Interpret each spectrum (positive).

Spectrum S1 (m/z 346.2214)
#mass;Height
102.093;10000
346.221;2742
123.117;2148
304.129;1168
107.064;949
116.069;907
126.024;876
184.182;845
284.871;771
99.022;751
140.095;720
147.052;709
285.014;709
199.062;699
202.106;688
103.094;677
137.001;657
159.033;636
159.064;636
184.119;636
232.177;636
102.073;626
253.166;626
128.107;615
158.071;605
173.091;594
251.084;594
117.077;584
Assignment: Tentative composition C17H32NO6+. This scan alone may not settle the call. Some main peaks are unassigned, so the spectrum may be mixed. tR 1.2 min.

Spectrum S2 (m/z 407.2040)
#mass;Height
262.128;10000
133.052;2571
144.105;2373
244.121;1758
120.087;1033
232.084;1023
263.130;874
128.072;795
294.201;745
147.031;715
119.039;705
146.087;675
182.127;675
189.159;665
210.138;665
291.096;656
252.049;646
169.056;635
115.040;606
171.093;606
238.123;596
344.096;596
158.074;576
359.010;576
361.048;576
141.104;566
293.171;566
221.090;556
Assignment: Small ions: 141.104 C7H13N2O+, 128.072 C6H10NO2+, 115.040 C5H7O3+. tR 1.5 min.

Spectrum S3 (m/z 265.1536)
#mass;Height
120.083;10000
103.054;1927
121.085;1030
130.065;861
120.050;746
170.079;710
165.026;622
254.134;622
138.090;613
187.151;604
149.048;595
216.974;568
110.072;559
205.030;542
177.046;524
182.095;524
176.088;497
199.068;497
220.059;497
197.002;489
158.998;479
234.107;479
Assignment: Ion C14H21N2O3+, likely [M+H]+ of C14H20N2O3; structure open. Some main peaks are unassigned, so the spectrum may be mixed. tR 1.6 min.

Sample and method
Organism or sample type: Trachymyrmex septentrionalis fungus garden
Instrument: maXis
Study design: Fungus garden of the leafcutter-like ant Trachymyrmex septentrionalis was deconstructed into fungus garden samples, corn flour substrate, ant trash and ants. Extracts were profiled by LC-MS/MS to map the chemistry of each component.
Material: fungus garden
Extract: dichloromethane:methanol 2:1
Method: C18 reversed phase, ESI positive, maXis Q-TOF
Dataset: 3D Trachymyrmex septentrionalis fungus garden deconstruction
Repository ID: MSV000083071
